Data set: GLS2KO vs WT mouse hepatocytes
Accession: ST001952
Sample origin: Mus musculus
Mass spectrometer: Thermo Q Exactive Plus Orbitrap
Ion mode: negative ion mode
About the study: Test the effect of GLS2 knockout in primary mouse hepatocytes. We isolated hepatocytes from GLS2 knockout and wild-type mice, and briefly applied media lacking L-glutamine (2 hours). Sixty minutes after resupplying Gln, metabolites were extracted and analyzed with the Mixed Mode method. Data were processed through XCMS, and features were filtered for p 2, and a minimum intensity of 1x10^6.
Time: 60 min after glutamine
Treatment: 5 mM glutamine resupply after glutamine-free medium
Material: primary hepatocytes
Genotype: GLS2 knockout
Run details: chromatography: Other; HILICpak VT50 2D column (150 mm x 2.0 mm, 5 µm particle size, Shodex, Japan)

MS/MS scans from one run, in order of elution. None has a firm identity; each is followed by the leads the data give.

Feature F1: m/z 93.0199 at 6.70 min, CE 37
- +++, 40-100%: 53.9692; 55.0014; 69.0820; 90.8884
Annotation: Best ion formula, uncertain: C2H5O4-. This ion alone may not settle the call. The spectrum may be mixed.

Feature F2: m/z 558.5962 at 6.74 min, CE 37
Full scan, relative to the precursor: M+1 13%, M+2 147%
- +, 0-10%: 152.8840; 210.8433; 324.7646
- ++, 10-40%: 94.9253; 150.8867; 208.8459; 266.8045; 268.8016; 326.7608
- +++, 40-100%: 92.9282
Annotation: Reads as inorganic or metal-containing ion.

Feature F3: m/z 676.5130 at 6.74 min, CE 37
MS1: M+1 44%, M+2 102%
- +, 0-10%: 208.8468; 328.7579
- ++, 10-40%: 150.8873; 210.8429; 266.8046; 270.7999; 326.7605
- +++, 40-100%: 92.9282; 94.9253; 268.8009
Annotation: Reads as inorganic or metal-containing ion.

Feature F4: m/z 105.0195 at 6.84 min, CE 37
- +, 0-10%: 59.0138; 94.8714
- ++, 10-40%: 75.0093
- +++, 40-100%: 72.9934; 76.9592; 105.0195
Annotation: The ion is C3H5O4-. The spectrum may be mixed.

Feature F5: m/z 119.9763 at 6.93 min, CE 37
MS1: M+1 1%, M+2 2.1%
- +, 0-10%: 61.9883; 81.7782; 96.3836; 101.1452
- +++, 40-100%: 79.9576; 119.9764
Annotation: Ion C2H2NO3S-, likely [M-H]- of C2H3NO3S; structure open. This scan alone may not settle the call.
Candidates for C2H3NO3S [M-H]-, with the chance of each: cyanomethanesulfonic acid, N#CCS(=O)(=O)O 30%; oxirene-2-sulfonamide, NS(=O)(=O)C1=CO1 4%; none of these 66%

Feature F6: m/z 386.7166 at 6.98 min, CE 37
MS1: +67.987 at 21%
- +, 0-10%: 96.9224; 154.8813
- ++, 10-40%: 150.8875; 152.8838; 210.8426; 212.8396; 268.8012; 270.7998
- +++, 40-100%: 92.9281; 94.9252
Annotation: Reads as inorganic or metal-containing ion.

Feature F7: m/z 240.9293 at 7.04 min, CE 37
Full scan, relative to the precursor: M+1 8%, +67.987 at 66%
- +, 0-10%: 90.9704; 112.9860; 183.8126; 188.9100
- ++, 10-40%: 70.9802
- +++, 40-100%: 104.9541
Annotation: Reads as inorganic or metal-containing ion.

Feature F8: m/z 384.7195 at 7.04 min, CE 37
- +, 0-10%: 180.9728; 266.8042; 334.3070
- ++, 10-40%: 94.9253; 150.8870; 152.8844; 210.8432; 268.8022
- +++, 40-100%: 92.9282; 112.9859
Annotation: Reads as inorganic or metal-containing ion. The spectrum may be mixed.

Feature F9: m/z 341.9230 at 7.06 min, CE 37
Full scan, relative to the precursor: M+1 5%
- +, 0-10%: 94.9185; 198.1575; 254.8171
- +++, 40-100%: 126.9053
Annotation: Reads as inorganic or metal-containing ion.

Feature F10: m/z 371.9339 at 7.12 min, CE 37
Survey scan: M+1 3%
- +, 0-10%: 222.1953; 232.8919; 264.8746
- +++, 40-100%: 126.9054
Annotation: Reads as inorganic or metal-containing ion.

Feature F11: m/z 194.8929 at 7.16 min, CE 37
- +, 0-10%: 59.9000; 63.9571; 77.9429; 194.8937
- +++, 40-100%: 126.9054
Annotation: Reads as inorganic or metal-containing ion.

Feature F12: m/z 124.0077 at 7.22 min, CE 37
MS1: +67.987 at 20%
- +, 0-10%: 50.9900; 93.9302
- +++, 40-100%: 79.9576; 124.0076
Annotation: Tentatively Taurine, NCCS(=O)(=O)O (C2H7NO3S, [M-H]-).
Candidates for C2H7NO3S [M-H]-, with the chance of each: Taurine, NCCS(=O)(=O)O 60%; dimethylsulfamic acid, CN(C)S(=O)(=O)O 4%; ethylsulfamic acid, CCNS(=O)(=O)O 3%; none of these 33%

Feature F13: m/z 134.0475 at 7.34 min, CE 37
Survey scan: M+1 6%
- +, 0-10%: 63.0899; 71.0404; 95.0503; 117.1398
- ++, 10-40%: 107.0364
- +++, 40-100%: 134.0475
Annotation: Ion C5H4N5-, likely [M-H]- of C5H5N5; structure open.

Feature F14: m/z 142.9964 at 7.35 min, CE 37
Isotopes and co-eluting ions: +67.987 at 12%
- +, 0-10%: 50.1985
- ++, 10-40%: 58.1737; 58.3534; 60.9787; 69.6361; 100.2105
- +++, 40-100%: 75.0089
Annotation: Best ion formula, uncertain: C3H4NaO5-. This ion alone may not settle the call.
Annotated peaks: 75.0089 C2H3O3- loss of CHNaO2

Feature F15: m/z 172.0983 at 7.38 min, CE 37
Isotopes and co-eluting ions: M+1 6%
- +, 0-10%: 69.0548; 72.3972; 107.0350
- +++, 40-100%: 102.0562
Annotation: Ion C8H14NO3-, likely [M-H]- of C8H15NO3; structure open. Class: Carboxylic acids and derivatives.
Annotated peaks: 102.0562 C4H8NO2- loss of C4H6O

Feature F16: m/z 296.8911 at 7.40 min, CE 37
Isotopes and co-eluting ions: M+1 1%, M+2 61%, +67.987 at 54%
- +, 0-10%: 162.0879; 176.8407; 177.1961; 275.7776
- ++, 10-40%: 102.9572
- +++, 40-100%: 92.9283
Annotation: Reads as inorganic or metal-containing ion.

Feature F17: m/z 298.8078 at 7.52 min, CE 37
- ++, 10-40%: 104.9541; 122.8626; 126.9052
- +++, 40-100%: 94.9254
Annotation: Reads as inorganic or metal-containing ion.

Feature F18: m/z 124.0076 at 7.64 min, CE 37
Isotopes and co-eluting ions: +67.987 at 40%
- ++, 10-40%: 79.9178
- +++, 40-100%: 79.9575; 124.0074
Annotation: Tentatively Taurine, NCCS(=O)(=O)O (C2H7NO3S, [M-H]-). This scan alone may not settle the call.
Candidates for C2H7NO3S [M-H]-, with the chance of each: Taurine, NCCS(=O)(=O)O 54%; dimethylsulfamic acid, CN(C)S(=O)(=O)O 4%; ethylsulfamic acid, CCNS(=O)(=O)O 3%; none of these 39%

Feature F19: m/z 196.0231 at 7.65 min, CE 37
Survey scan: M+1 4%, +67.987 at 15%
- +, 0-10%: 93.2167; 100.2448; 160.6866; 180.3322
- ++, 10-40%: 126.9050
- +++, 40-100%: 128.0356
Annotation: Best ion formula, uncertain: C6H7NNaO5-. This ion alone may not settle the call.
Annotated peaks: 128.0356 C5H6NO3- loss of CHNaO2

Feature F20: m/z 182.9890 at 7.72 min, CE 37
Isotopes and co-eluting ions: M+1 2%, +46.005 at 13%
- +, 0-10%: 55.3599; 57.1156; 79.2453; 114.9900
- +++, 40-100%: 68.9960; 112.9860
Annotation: The ion is C3HF6O2-. Class: Organooxygen compounds.
Annotated peaks: 68.9960 CF3-; 112.9860 C2F3O2- loss of CHF3

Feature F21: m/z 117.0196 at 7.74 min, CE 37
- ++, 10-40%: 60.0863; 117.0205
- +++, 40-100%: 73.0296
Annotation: Ion C4H5O4-, likely [M-H]- of C4H6O4; structure open. This scan alone may not settle the call. The spectrum may be mixed.
Candidates for C4H6O4 [M-H]-, with the chance of each: Succinic acid, O=C(O)CCC(=O)O 37%; Methylmalonic acid, CC(C(=O)O)C(=O)O 5%; none of these 58%
Annotated peaks: 73.0296 C3H5O2- loss of CO2; 117.0205 C4H5O4- precursor

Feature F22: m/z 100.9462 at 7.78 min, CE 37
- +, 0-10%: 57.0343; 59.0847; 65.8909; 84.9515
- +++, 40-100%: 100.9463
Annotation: Reads as inorganic or metal-containing ion.

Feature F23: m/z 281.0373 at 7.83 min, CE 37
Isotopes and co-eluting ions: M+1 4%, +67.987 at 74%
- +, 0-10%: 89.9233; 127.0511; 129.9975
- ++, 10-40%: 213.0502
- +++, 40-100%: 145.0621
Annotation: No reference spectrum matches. Tentative formulas, best first: C8H14N2O5PS- (67% of fragment height).

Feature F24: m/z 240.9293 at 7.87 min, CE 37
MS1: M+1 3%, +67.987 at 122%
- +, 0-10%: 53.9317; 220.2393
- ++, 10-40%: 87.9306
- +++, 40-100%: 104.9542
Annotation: Reads as inorganic or metal-containing ion.

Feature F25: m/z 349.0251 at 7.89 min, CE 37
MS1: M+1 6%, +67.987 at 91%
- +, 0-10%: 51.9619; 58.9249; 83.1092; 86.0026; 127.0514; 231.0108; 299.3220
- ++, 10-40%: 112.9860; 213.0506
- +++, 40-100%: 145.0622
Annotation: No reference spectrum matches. No confident formula.

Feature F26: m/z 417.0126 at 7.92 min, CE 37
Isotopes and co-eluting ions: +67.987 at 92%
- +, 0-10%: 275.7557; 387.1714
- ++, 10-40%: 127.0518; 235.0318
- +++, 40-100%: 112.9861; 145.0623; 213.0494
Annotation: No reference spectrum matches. No confident formula.

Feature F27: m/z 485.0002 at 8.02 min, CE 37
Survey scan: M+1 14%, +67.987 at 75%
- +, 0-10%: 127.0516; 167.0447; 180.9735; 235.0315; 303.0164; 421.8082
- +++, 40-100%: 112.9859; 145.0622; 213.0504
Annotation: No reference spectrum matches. No confident formula.

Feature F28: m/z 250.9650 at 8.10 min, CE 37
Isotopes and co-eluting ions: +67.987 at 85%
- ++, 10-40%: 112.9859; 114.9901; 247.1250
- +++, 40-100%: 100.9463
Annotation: Reads as inorganic or metal-containing ion.

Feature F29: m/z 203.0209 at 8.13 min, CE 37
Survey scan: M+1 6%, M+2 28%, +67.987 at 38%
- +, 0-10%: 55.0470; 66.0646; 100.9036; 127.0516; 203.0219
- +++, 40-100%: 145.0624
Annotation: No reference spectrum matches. No confident formula.

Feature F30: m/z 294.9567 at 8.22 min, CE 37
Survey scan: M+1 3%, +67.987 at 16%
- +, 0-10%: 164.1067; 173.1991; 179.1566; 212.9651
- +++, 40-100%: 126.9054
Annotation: Reads as inorganic or metal-containing ion.

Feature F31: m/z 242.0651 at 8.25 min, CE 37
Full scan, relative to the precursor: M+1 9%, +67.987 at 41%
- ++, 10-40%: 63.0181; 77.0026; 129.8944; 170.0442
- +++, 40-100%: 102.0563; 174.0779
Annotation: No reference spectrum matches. No confident formula.

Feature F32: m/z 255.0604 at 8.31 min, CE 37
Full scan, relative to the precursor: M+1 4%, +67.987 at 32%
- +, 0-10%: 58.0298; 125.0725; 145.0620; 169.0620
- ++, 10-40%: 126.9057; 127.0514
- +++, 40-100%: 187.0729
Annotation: [M-H+HCOONa]- of C7H12N2O4, probably Aceglutamide, CC(=O)NC(CCC(N)=O)C(=O)O. Class: Carboxylic acids and derivatives. This ion alone may not settle the call.
Annotated peaks: 58.0298 C2H4NO-; 125.0725 C6H9N2O-; 127.0514 C5H7N2O2-; 145.0620 C5H9N2O3- (*NC(CCC(N)=O)C(=O)O); 169.0620 C7H9N2O3- (*C(=O)C(CCC(N)=O)NC(C)=O); 187.0729 C7H11N2O4- loss of CHNaO2

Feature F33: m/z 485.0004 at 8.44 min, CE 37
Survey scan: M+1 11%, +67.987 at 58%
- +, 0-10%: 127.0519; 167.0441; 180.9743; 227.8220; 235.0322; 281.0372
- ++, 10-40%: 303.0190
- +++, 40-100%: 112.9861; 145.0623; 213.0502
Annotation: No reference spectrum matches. No confident formula.

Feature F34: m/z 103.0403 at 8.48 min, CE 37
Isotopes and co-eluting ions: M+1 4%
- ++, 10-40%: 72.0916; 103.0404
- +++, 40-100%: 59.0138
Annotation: The ion is C4H7O3-. This scan alone may not settle the call.
Annotated peaks: 59.0138 C2H3O2- loss of C2H4O; 103.0404 C4H7O3- precursor
